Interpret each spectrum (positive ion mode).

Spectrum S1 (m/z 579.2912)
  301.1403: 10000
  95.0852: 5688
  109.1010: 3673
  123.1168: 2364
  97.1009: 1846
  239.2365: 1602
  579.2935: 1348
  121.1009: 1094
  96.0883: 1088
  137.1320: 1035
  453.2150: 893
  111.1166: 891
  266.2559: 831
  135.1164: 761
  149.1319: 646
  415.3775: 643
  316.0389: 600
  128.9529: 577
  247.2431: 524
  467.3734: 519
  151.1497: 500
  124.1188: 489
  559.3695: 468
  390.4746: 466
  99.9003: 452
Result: Ion formula probably C32H44NaO8+. Confidence 0.59. Observed at 30.0 min.
Peak assignments: 95.0852 C7H11+ | 97.1009 C7H13+ | 109.1010 C8H13+ | 111.1166 C8H15+ | 121.1009 C9H13+ | 123.1168 C9H15+ | 135.1164 C10H15+ | 137.1320 C10H17+ | 149.1319 C11H17+ | 239.2365 C16H31O+ | 301.1403 C16H22NaO4+ | 579.2935 C32H44NaO8+ (precursor)

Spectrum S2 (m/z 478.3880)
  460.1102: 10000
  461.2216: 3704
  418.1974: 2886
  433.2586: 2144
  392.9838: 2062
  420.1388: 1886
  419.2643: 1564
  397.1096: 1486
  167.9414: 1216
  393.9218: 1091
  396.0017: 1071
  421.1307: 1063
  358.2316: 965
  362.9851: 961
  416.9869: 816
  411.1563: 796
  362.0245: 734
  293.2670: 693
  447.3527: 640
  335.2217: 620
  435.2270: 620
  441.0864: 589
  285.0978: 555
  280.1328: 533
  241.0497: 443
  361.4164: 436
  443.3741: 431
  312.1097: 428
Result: Ion formula probably C29H52NO4+. Much of the strong signal is not assigned to this ion. Observed at 34.0 min.

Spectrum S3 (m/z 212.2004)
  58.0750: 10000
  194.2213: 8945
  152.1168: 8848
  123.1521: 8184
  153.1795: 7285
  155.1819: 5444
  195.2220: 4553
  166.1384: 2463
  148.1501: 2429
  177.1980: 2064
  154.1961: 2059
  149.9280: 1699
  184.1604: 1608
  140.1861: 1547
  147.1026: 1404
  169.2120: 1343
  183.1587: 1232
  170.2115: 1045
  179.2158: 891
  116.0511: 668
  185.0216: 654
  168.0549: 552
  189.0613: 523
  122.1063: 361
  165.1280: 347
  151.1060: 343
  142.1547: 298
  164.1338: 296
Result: Ion formula probably C13H26NO+. Much of the strong signal is not assigned to this ion. Observed at 31.5 min.

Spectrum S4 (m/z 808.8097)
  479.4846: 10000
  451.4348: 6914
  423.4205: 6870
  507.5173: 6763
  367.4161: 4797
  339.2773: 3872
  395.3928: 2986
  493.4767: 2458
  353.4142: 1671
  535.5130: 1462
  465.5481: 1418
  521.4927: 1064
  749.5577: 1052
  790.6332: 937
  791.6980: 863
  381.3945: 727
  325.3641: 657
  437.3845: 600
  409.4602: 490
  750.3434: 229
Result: Ion formula probably C52H106NO4+. Observed at 30.7 min.

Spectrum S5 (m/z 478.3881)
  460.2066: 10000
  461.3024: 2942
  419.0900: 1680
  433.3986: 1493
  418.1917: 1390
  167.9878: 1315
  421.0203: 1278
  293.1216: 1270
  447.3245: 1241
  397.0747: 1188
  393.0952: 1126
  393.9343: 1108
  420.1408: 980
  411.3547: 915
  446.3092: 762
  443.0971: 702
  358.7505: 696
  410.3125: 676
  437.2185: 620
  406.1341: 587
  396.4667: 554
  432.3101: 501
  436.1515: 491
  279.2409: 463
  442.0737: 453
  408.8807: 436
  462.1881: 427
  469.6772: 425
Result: Ion formula probably C29H52NO4+. Much of the strong signal is not assigned to this ion. Observed at 30.9 min.

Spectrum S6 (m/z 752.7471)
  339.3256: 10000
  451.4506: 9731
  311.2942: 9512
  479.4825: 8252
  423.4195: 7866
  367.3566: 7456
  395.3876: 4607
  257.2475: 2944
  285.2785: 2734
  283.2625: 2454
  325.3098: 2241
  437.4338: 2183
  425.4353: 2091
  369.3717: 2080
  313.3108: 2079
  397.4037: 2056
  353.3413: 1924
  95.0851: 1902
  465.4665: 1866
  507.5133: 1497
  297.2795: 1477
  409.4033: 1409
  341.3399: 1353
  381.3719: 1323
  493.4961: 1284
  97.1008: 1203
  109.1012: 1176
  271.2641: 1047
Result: C48H98NO4+; most likely C48H94O4 as [M+NH4]+. No structure assigned. Confidence 0.70. Observed at 28.9 min.
Peak assignments: 95.0851 C7H11+ | 97.1008 C7H13+ | 109.1012 C8H13+ | 257.2475 C16H33O2+ | 271.2641 C17H35O2+ | 283.2625 C18H35O2+ | 285.2785 C18H37O2+ | 297.2795 C19H37O2+ | 311.2942 C20H39O2+ | 313.3108 C20H41O2+ | 325.3098 C21H41O2+ | 339.3256 C22H43O2+ | 341.3399 C22H45O2+ | 353.3413 C23H45O2+ | 367.3566 C24H47O2+ | 369.3717 C24H49O2+ | 381.3719 C25H49O2+ | 395.3876 C26H51O2+ | 397.4037 C26H53O2+ | 409.4033 C27H53O2+ | 423.4195 C28H55O2+ | 425.4353 C28H57O2+ | 437.4338 C29H57O2+ | 451.4506 C30H59O2+ | 465.4665 C31H61O2+ | 479.4825 C32H63O2+ | 493.4961 C33H65O2+ | 507.5133 C34H67O2+

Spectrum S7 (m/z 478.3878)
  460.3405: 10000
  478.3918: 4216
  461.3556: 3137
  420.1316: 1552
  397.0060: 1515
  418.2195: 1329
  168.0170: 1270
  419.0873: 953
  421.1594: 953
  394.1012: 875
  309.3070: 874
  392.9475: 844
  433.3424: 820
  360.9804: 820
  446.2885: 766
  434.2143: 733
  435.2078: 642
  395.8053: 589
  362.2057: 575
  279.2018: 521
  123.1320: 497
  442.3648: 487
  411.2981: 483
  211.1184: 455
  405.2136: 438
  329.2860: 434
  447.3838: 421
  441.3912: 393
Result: Ion formula probably C29H52NO4+. This scan alone may not settle the call. Much of the strong signal is not assigned to this ion. Observed at 30.0 min.

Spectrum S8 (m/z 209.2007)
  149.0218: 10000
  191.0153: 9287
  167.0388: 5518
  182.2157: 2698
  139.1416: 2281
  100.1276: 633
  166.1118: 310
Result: Ion formula C13H25N2+; adduct and structure open. This scan alone may not settle the call. Much of the strong signal is not assigned to this ion. Observed at 28.8 min.

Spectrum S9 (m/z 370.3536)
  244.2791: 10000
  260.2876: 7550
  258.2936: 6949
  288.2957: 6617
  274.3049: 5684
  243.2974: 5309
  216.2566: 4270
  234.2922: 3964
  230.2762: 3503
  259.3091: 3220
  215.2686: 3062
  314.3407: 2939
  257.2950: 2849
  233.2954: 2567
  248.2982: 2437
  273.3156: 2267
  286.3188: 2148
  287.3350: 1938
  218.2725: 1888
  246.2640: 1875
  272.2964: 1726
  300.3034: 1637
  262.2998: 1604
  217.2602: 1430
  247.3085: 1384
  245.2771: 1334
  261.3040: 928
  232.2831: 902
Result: Ion formula C27H45+; adduct and structure open. What was isolated is the M+1 isotope of that ion. Observed at 29.0 min.

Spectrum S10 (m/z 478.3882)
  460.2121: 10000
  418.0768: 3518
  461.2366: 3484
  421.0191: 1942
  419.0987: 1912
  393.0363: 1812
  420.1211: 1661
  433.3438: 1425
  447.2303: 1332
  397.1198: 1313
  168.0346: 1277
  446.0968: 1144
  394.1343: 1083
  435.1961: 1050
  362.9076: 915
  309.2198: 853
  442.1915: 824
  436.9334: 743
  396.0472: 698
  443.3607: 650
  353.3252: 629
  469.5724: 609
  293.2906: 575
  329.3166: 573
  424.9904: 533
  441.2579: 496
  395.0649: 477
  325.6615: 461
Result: Ion formula probably C29H52NO4+. Much of the strong signal is not assigned to this ion. Observed at 32.1 min.

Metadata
Source: Homo sapiens
Study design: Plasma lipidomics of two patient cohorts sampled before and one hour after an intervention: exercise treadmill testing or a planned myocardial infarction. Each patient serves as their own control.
Material: plasma
Extract: modified Folch chloroform/methanol
Method: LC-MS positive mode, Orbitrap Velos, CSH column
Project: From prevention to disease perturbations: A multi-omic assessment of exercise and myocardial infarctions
